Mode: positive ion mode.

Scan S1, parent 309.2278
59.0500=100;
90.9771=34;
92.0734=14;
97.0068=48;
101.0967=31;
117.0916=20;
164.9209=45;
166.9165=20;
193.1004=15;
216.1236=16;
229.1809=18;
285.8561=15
Main product ions: 229.1809 C13H25O3+, 117.0916 C6H13O2+, 101.0967 C6H13O+, 59.0500 C3H7O+. [M+H]+ of C15H32O6; best candidate, uncertain: PPG (5), CC(O)COC(C)COC(C)COC(C)COC(C)CO. Much of the strong signal is not assigned to this ion. The spectrum may be mixed. RT = 2042 s CE 27.5.

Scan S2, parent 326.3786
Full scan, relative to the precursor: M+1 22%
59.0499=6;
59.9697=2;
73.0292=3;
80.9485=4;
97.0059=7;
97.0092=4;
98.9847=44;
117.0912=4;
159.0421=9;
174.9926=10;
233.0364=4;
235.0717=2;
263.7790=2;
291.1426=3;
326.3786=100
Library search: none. No confident formula. Small ions: 117.0912 C6H13O2+, 73.0292 C3H5O2+, 59.0499 C3H7O+. RT = 2096 s CE 27.5.

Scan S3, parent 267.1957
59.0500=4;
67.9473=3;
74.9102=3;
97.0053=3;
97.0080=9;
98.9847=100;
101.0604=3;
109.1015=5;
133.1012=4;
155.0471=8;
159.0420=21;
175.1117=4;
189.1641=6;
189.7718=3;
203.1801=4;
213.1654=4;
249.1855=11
Fragments: 249.1855 C16H25O2+, 203.1801 C15H23+, 189.1641 C14H21+, 109.1015 C8H13+, 59.0500 C3H7O+. Likely formula C16H26O3 ([M+H]+, ion C16H27O3+). Much of the strong signal is not assigned to this ion. The spectrum may be mixed. RT = 2075 s CE 27.5.

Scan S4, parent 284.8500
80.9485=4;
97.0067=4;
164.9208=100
Likely inorganic or metal-containing ion. The spectrum may be mixed. RT = 2075 s CE 27.5.

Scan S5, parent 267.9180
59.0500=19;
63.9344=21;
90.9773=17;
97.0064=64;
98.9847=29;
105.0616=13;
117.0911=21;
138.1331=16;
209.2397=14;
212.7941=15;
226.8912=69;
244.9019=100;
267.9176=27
Likely inorganic or metal-containing ion. A better scan would help confirm this. The spectrum may be mixed. RT = 2082 s CE 27.5.

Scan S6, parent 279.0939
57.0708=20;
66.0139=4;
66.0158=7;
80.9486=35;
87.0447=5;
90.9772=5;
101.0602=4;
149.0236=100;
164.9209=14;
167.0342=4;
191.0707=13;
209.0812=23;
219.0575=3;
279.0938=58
Ion formula probably C18H16OP+. Much of the strong signal is not assigned to this ion. The spectrum may be mixed. RT = 2066 s CE 27.5.

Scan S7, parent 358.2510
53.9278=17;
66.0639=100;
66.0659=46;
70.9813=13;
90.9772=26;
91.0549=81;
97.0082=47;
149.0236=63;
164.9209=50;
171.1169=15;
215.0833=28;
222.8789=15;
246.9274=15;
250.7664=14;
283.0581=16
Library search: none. No confident formula. Small ions: 171.1169 C13H15+, 91.0549 C7H7+. The spectrum may be mixed. RT = 2069 s CE 27.5.

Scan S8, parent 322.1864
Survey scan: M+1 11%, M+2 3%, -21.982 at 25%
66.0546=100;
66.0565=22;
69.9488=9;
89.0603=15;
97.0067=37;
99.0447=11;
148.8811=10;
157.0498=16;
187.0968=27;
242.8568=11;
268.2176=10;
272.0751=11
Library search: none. No confident formula. Small ions: 99.0447 C5H7O2+, 89.0603 C4H9O2+. RT = 2095 s CE 27.5.

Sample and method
Organism: Homo sapiens
Instrument: Thermo Q Exactive Orbitrap
Study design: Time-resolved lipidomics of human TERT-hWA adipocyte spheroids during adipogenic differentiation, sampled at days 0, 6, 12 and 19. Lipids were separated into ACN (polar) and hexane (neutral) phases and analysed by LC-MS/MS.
Extract: hexane phase
Strain: TERT-hWA
Method: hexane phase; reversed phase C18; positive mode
Material: Adipocyte spheroids
Time: day 19
Treatment: adipogenic differentiation cocktail
Study: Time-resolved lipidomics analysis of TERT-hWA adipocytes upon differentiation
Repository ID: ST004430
